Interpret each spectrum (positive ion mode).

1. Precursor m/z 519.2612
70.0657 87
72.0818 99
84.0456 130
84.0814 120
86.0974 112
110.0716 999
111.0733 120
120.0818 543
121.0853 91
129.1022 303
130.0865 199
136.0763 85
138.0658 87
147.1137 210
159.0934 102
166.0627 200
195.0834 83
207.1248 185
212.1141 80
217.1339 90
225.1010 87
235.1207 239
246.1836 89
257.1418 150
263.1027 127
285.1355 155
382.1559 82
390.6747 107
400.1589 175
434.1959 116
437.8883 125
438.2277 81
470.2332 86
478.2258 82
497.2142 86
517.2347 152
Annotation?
Low-mass fragments fit 120.0818 C8H10N+, 86.0974 C5H12N+, 84.0814 C5H10N+, 84.0456 C4H6NO+, 72.0818 C4H10N+, 70.0657 C4H8N+. Commonly read as 120.0818 (phenylalanine immonium), though other structures fit. No confident formula. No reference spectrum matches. RT 3.1 min.

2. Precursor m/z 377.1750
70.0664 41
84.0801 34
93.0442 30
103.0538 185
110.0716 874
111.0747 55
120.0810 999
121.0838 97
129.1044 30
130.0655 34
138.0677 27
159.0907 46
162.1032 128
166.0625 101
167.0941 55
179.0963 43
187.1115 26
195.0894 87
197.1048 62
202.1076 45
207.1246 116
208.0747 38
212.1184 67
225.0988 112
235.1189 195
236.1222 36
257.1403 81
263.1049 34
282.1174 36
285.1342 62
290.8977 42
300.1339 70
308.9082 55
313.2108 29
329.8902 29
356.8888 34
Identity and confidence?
Low-mass fragments fit 120.0810 C8H10N+, 103.0538 C8H7+. Commonly read as 120.0810 (phenylalanine immonium), though other structures fit. No confident formula. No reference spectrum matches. RT 3.1 min.

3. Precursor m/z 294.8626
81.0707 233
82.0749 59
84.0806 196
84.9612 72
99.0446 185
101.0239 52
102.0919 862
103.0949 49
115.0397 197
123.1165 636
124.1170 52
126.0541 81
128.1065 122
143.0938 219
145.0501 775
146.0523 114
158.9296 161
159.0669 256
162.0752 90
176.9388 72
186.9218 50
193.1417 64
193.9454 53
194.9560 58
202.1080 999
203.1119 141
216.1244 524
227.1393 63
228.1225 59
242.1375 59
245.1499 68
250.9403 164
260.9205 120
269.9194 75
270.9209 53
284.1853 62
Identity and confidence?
Low-mass fragments fit 84.0806 C5H10N+, 81.0707 C6H9+. Commonly read as 84.0806 (lysine or pipecolate immonium), though other structures fit. No confident formula. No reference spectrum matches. RT 3.1 min.

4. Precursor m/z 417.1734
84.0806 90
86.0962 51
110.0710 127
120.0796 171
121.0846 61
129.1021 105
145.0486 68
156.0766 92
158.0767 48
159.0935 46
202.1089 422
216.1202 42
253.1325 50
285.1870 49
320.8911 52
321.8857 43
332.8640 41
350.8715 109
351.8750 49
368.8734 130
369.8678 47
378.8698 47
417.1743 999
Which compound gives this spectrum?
Low-mass fragments fit 156.0766 C6H10N3O2+, 110.0710 C5H8N3+, 86.0962 C5H12N+, 84.0806 C5H10N+. Commonly read as 110.0710 (histidine immonium), 84.0806 (lysine or pipecolate immonium), though other structures fit. No confident formula. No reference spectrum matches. RT 3.1 min.

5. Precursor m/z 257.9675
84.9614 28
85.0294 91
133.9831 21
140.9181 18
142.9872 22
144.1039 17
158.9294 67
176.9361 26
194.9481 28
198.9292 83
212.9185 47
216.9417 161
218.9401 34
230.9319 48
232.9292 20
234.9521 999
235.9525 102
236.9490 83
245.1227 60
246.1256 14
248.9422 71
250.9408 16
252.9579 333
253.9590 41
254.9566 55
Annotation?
Likely inorganic or metal-containing ion. Confidence 0.80. RT 3.1 min.

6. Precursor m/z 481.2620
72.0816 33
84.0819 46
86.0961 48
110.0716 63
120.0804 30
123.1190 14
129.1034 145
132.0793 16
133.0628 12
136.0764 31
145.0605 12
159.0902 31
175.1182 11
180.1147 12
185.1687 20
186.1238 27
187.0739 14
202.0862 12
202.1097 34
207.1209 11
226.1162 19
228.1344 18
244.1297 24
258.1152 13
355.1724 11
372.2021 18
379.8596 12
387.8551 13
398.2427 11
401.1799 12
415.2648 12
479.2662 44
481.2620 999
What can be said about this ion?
Low-mass fragments fit 145.0605 C5H9N2O3+, 136.0764 C8H10NO+, 129.1034 C6H13N2O+, 120.0804 C8H10N+, 86.0961 C5H12N+, 84.0819 C5H10N+, 72.0816 C4H10N+. Commonly read as 136.0764 (tyrosine immonium), 120.0804 (phenylalanine immonium), 86.0961 (leucine or isoleucine immonium), though other structures fit. No confident formula. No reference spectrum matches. RT 3.1 min.

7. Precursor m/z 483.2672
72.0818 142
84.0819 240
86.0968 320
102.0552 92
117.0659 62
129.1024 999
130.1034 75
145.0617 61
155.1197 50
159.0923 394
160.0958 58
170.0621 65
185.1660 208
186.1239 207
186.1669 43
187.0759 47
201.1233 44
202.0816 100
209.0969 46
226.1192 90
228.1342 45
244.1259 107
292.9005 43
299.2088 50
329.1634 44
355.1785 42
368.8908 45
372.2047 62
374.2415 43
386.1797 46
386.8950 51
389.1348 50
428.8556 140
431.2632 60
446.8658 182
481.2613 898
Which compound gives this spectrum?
Low-mass fragments fit 159.0923 C10H11N2+, 117.0659 C4H9N2O2+, 102.0552 C4H8NO2+, 86.0968 C5H12N+, 84.0819 C5H10N+, 72.0818 C4H10N+. Commonly read as 159.0923 (tryptophan immonium), 86.0968 (leucine or isoleucine immonium), 84.0819 (lysine or pipecolate immonium), though other structures fit. No confident formula. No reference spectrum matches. RT 3.1 min.

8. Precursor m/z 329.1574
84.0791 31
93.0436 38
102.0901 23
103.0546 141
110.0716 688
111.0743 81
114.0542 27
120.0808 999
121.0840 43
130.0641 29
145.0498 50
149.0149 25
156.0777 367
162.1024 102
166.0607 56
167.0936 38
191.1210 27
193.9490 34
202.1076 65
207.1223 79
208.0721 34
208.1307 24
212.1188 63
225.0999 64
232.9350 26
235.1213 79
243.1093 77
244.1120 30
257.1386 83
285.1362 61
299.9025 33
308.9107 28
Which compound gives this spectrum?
Low-mass fragments fit 162.1024 C9H12N3+, 120.0808 C8H10N+, 103.0546 C8H7+. Commonly read as 120.0808 (phenylalanine immonium), though other structures fit. Formula candidates: C12H21N6O5+ 0.10. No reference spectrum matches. RT 3.1 min.

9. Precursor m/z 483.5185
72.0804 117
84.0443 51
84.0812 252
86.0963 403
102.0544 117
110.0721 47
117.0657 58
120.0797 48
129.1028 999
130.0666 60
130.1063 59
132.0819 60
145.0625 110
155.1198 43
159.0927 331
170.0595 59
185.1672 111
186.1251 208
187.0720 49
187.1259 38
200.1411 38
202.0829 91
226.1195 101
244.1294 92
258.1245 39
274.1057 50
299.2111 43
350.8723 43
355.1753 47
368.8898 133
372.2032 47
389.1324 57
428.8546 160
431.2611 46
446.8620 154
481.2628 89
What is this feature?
Low-mass fragments fit 132.0819 C9H10N+, 117.0657 C4H9N2O2+, 102.0544 C4H8NO2+, 86.0963 C5H12N+, 84.0812 C5H10N+, 84.0443 C4H6NO+, 72.0804 C4H10N+. Commonly read as 86.0963 (leucine or isoleucine immonium), 84.0812 (lysine or pipecolate immonium), though other structures fit. No confident formula. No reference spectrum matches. RT 3.2 min.

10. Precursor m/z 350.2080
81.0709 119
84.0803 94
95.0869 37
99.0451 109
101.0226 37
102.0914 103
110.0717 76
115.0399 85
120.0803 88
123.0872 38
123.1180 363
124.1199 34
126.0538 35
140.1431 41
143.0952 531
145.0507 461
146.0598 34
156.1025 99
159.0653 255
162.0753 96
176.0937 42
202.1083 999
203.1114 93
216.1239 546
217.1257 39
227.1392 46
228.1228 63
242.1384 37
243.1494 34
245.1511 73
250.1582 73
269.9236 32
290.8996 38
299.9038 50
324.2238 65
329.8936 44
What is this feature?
Tentative composition C18H28N3O4+. This scan alone may not settle the call. Confidence 0.72. RT 3.2 min.
Possible structures for C18H27N3O4 [M+H]+ (probability): Leu-Ala-Phe, CC(C)CC(N)C(=O)NC(C)C(=O)NC(Cc1ccccc1)C(=O)O 0.05; Phe-Ala-Ile, CCC(C)C(NC(=O)C(C)NC(=O)C(N)Cc1ccccc1)C(=O)O 0.05; Phe-Ile-Ala, CCC(C)C(NC(=O)C(N)Cc1ccccc1)C(=O)NC(C)C(=O)O 0.04; Ala-Phe-Leu, CC(C)CC(NC(=O)C(Cc1ccccc1)NC(=O)C(C)N)C(=O)O 0.03; Phe-Leu-Ala, CC(C)CC(NC(=O)C(N)Cc1ccccc1)C(=O)NC(C)C(=O)O 0.03; other 0.80
Peaks: 81.0709 C6H9+; 84.0803 C5H10N+; 99.0451 C5H7O2+; 102.0914 C5H12NO+; 110.0717 C5H8N3+; 115.0399 C5H7O3+; 120.0803 C8H10N+; 123.1180 C9H15+; 140.1431 C9H18N+; 145.0507 C6H9O4+; 156.1025 C8H14NO2+ (loss of C10H14N2O2); 159.0653 C7H11O4+ (loss of C11H17N3); 202.1083 C9H16NO4+ (loss of C9H12N2); 216.1239 C10H18NO4+ (loss of C8H10N2); 227.1392 C11H19N2O3+ (loss of C7H9NO); 228.1228 C11H18NO4+ (loss of C7H10N2); 245.1511 C11H21N2O4+ (loss of C7H7N)

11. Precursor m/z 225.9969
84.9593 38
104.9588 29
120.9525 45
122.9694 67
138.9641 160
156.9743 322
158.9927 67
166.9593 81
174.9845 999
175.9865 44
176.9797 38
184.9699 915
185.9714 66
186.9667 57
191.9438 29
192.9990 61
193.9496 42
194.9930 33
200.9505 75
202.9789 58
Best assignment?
Likely inorganic or metal-containing ion. Confidence 0.80. RT 3.2 min.

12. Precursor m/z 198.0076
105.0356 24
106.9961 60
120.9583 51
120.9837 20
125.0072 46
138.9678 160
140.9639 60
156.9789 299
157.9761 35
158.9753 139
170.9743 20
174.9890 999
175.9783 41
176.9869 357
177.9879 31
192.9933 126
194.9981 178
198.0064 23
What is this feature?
Likely inorganic or metal-containing ion. Confidence 0.80. RT 3.3 min.

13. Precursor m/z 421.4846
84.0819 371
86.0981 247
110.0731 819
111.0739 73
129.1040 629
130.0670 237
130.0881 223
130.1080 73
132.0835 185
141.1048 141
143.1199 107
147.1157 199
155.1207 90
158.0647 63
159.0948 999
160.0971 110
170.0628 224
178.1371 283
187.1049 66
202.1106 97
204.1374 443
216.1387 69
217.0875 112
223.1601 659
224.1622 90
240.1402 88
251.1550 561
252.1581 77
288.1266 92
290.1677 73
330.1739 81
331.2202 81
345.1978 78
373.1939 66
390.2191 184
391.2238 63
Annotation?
Low-mass fragments fit 84.0819 C5H10N+. Commonly read as 84.0819 (lysine or pipecolate immonium), though other structures fit. No confident formula. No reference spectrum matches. RT 3.3 min.

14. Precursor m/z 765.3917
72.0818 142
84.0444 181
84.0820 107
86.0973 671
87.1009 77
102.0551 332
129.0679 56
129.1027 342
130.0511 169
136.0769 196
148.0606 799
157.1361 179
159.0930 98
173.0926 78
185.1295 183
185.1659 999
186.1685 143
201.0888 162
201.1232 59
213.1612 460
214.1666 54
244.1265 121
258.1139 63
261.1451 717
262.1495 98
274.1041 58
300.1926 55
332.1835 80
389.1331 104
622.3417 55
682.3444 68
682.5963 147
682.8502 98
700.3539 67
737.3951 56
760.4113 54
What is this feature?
Low-mass fragments fit 173.0926 C7H13N2O3+, 136.0769 C8H10NO+, 130.0511 C5H8NO3+, 102.0551 C4H8NO2+, 86.0973 C5H12N+, 84.0820 C5H10N+, 84.0444 C4H6NO+, 72.0818 C4H10N+. Commonly read as 136.0769 (tyrosine immonium), 86.0973 (leucine or isoleucine immonium), 84.0444 (glutamate or glutamine fragment), though other structures fit. No confident formula. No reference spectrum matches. RT 3.3 min.

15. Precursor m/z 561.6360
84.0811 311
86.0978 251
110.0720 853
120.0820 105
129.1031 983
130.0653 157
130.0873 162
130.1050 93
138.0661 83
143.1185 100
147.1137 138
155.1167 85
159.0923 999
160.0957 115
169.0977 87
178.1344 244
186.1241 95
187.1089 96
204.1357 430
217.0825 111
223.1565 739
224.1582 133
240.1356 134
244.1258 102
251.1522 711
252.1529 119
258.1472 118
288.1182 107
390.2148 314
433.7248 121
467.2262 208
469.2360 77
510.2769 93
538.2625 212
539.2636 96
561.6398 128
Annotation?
Low-mass fragments fit 159.0923 C10H11N2+, 138.0661 C6H8N3O+, 130.0873 C6H12NO2+, 130.0653 C9H8N+, 129.1031 C6H13N2O+, 120.0820 C8H10N+, 84.0811 C5H10N+. Commonly read as 159.0923 (tryptophan immonium), 130.0653 (indole methylene), 84.0811 (lysine or pipecolate immonium), though other structures fit. No confident formula. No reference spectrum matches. RT 3.3 min.

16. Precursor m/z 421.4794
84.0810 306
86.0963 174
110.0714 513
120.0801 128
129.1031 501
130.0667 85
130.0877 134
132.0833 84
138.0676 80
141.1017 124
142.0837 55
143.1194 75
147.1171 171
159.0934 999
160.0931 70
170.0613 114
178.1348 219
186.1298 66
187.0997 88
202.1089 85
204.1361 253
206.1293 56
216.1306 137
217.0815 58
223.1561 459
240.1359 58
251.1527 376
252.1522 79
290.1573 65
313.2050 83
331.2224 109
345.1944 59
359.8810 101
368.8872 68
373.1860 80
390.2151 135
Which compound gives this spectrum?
Low-mass fragments fit 147.1171 C11H15+, 143.1194 C7H15N2O+, 129.1031 C6H13N2O+, 110.0714 C5H8N3+, 86.0963 C5H12N+, 84.0810 C5H10N+. Commonly read as 110.0714 (histidine immonium), 86.0963 (leucine or isoleucine immonium), 84.0810 (lysine or pipecolate immonium), though other structures fit. No confident formula. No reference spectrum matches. RT 3.3 min.

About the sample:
Organism: Mus musculus
Acquired on: impact
Study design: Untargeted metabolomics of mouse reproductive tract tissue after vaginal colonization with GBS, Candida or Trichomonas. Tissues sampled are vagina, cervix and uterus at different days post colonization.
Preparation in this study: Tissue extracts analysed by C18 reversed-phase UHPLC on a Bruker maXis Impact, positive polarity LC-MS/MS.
Run details: material: uterus; treatment: Trichomonas colonization; method: C18 RP-UHPLC positive maXis Impact
